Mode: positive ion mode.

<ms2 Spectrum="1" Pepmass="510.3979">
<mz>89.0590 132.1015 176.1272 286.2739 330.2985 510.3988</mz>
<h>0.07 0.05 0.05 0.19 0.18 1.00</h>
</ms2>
Low-mass fragments fit 132.1015 C6H14NO2+, 89.0590 C4H9O2+. Commonly read as 89.0590 (polyethylene glycol unit), though other structures fit. Observed at 9.4 min.

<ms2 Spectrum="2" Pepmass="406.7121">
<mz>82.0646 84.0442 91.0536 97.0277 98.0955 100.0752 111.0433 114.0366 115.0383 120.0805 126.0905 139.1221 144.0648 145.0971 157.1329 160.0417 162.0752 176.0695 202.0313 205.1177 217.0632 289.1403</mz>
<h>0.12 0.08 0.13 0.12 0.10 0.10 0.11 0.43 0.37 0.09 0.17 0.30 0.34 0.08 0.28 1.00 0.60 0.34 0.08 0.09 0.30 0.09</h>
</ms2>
Low-mass fragments fit 162.0752 C6H12NO4+, 157.1329 C8H17N2O+, 144.0648 C6H10NO3+, 139.1221 C8H15N2+, 126.0905 C7H12NO+, 120.0805 C8H10N+, 115.0383 C5H7O3+, 111.0433 C6H7O2+, 100.0752 C5H10NO+, 98.0955 C6H12N+, 97.0277 C5H5O2+, 91.0536 C7H7+, 84.0442 C4H6NO+, 82.0646 C5H8N+. Observed at 2.5 min.

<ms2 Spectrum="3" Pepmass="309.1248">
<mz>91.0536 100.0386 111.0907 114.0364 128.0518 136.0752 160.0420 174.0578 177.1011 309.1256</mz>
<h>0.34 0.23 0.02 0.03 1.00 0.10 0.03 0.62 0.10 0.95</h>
<assignment>"C7H7+ benzyl/tropylium" "C4H6NO2+" "" "" "C6H10NS+" "C8H10NO+ (piece *NC(=O)Cc1ccccc1)" "" "C7H12NO2S+ (piece *CC1NC(C(=O)O)C(C)(C)S1)" "C10H13N2O+" "precursor"</assignment>
</ms2>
Likely benzylpenilloic acid, CC1(C)SC(CNC(=O)Cc2ccccc2)NC1C(=O)O (C15H20N2O3S, [M+H]+). Class: Carboxylic acids and derivatives. Confidence 0.78. Observed at 3.4 min.
Ranked candidates for C15H20N2O3S [M+H]+: 78% benzylpenilloic acid, CC1(C)SC(CNC(=O)Cc2ccccc2)NC1C(=O)O; 22% other

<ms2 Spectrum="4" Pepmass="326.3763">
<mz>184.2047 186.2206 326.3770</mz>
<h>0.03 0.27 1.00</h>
<assignment>"C12H26N+" "C12H28N+" "precursor"</assignment>
</ms2>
[M]+ of C22H48N; probably Didecyl-dimethylammonium, CCCCCCCCCC[N+](C)(C)CCCCCCCCCC or a near isomer. Class: Organonitrogen compounds. This scan alone may not settle the call. Confidence 0.90. Observed at 13.3 min.
Ranked candidates for C22H48N [M]+: 90% Didecyl-dimethylammonium, CCCCCCCCCC[N+](C)(C)CCCCCCCCCC; 10% other

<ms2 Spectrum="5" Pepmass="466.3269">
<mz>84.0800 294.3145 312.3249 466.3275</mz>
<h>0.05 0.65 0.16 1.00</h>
<assignment>"C5H10N+" "C20H40N+" "C20H42NO+" "precursor"</assignment>
</ms2>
Tentatively the lipid LPE O-18:1 (C23H48NO6P, [M+H]+). Confidence 0.53. Observed at 13.2 min.

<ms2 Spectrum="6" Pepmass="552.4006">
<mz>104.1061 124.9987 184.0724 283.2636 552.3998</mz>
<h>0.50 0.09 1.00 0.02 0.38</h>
<assignment>"C5H14NO+" "C2H6O4P+" "C5H15NO4P+" "" "precursor"</assignment>
</ms2>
C28H59NO7P+; most likely C28H58NO7P as [M+H]+. No structure assigned. Class: Glycerophospholipids. Confidence 0.97. Observed at 14.3 min.

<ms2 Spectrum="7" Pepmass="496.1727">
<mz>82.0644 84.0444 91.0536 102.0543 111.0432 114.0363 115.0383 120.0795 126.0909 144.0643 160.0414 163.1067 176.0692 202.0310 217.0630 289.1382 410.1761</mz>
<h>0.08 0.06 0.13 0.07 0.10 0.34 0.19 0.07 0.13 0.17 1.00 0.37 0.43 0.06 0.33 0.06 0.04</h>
<assignment>"C5H8N+" "C4H6NO+" "C7H7+" "C4H8NO2+" "C6H7O2+" "C5H8NS+" "C5H7O3+" "C8H10N+" "C7H12NO+" "C6H10NO3+" "C6H10NO2S+" "C6H15N2O3+" "C10H10NO2+" "C11H8NOS+" "" "C12H21N2O6+" ""</assignment>
</ms2>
Tentatively COC(=O)CCC(=O)OCOC(=O)C1N2C(=O)C(NC(=O)Cc3ccccc3)C2SC1(C)C or a related isomer (C22H26N2O8S, [M+NH4]+). Confidence 0.57. Observed at 2.0 min.
Ranked candidates for C22H26N2O8S [M+NH4]+: 57% COC(=O)CCC(=O)OCOC(=O)C1N2C(=O)C(NC(=O)Cc3ccccc3)C2SC1(C)C; 43% other

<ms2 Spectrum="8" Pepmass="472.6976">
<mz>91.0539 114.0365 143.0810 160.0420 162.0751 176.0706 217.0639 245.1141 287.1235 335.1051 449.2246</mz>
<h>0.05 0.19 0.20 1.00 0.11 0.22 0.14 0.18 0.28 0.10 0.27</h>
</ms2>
Low-mass fragments fit 162.0751 C6H12NO4+, 143.0810 C6H11N2O2+. Observed at 3.4 min.

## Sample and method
Organism: Mus musculus
Instrument: impact II
Preparation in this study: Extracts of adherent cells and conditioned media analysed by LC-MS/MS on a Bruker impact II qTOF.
Strain: LA-4
Time: 3 h post exposure
Treatment: exposed to B. thailandensis
Material: conditioned medium
Project: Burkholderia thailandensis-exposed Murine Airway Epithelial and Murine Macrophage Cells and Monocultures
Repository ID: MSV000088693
